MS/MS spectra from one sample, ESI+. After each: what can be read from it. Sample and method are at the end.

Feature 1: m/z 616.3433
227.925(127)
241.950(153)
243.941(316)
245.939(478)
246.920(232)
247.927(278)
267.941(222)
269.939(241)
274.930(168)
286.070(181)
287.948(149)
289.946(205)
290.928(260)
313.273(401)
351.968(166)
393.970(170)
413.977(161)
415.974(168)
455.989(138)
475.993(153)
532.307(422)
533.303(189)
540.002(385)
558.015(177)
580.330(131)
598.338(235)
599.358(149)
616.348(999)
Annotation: Ion formula probably C27H55NO12P+. This scan alone may not settle the call. Much of the strong signal is not assigned to this ion. RT 5.6 min.

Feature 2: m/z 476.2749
145.999(46) <C4H5NO3P+>
163.116(51)
164.008(48) <C2H8NNaO4P+>
165.095(40)
169.106(41)
205.129(53)
256.083(38)
270.894(38)
306.274(38) <C18H37NNaO+>
308.950(53)
313.274(274) <C19H37O3+>
315.286(95)
339.287(118) <C19H40NaO3+>
404.242(46)
415.153(41)
415.222(227) <C19H37NaO6P+ loss of C2H7NO>
416.226(61)
431.192(41)
433.192(110)
433.232(626) <C19H39NaO7P+ loss of C2H5N>
434.236(319)
442.751(46)
443.734(40)
451.173(41)
458.254(43)
468.510(51)
474.218(43)
476.274(999) <C21H44NNaO7P+ precursor>
Annotation: Tentatively the lipid LPE 16:0 (C21H44NO7P, [M+Na]+). Estimated probability 0.61. RT 5.9 min.

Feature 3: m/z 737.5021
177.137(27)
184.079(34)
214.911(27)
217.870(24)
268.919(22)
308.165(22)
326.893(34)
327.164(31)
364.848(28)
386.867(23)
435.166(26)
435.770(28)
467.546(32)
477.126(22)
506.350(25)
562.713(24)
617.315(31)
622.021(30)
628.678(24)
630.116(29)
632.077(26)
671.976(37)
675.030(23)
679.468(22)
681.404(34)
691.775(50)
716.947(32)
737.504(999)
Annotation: Ion formula probably C36H74NaO13+. Another ion of the same compound would help confirm this. RT 5.4 min.

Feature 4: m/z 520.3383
86.096(36) <C5H12N+>
95.084(36)
104.097(37)
105.115(34)
142.027(44) <C2H9NO4P+>
164.120(53)
181.015(52)
184.074(470) <C5H15NO4P+>
185.074(36)
250.944(36)
265.908(41)
298.267(40)
303.088(55)
306.235(41)
320.206(37)
347.252(37)
357.305(37)
359.212(34)
370.960(40)
372.261(44)
435.189(40)
443.015(36)
446.736(44)
449.223(77)
496.918(36)
503.570(39)
518.225(47)
520.340(999) <C26H51NO7P+ precursor>
Annotation: Ion formula probably C26H51NO7P+. Likely class: Glycerophospholipids. Estimated probability 0.53. RT 5.8 min.

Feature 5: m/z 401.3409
81.069(76) <C6H9+>
121.101(112) <C9H13+>
123.120(56)
127.110(163)
128.117(98)
135.118(82)
147.116(119) <C11H15+>
159.115(155)
161.132(78) <C12H17+>
162.134(96)
163.153(70)
171.118(70) <C13H15+>
175.146(68)
189.164(84) <C14H21+>
199.146(109)
201.163(68) <C15H21+>
203.175(74)
215.174(98)
217.196(60) <C16H25+>
247.214(56)
257.229(81)
297.260(99) <C22H33+>
336.245(56)
365.320(284) <C27H41+ loss of 2 H2O>
383.328(999) <C27H43O+ loss of H2O>
384.335(195)
385.328(79)
401.340(186) <C27H45O2+ precursor>
Annotation: The ion is C27H45O2+. This scan alone may not settle the call. Estimated probability 0.98. RT 5.3 min.
Possible structures for C27H44O2 [M+H]+ (probability): alfacalcidol, C=C1C(=CC=C2CCCC3(C)C2CCC3C(C)CCCC(C)C)CC(O)CC1O: 0.23; cholesta-5,7-dien-3beta,25-diol, CC(CCCC(C)(C)O)C1CCC2C3=CC=C4CC(O)CCC4(C)C3CCC21C: 0.11; CC(CCC1(O)CC1)C1CCC2C3CC=C4CC(C)(O)CCC4(C)C3CCC12C: 0.09; 3beta-hydroxy-5-cholesten-26-al, CC(C=O)CCCC(C)C1CCC2C3CC=C4CC(O)CCC4(C)C3CCC12C: 0.08; 25-epoxycholesterol, CC(CCC1OC1(C)C)C1CCC2C3CC=C4CC(O)CCC4(C)C3CCC12C: 0.06; other: 0.43

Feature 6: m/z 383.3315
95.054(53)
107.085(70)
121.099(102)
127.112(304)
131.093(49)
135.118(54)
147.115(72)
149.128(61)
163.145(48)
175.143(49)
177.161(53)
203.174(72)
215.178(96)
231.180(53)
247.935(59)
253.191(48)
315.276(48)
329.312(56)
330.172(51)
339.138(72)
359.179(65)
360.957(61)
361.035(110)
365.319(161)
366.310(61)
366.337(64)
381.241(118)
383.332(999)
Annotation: Ion formula probably C27H43O+. RT 5.3 min.

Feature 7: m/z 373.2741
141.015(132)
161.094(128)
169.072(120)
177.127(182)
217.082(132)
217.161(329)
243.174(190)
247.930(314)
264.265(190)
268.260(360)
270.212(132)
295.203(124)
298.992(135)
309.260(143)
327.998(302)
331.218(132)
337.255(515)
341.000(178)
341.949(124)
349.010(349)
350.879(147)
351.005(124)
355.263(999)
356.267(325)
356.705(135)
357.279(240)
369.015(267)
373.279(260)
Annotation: The ion is C24H37O3+. Much of the strong signal is not assigned to this ion. RT 5.3 min.

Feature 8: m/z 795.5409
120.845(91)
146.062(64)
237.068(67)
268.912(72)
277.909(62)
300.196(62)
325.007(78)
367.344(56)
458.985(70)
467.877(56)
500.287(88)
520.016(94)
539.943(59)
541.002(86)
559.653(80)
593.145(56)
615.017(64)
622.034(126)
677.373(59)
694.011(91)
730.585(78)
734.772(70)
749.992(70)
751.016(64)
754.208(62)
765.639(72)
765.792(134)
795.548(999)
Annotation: Ion formula probably C39H80NaO14+. Another ion of the same compound would help confirm this. RT 5.7 min.

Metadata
Organism or sample type: Homo sapiens
Instrument: impact
Time: day 24
Extract: ethanol-water (9:1)
Material: feces
Method: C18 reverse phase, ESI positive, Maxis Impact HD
Clinical group: healthy
Dataset: Malawi Legume Study
Keywords: Stool, metabolomics
MassIVE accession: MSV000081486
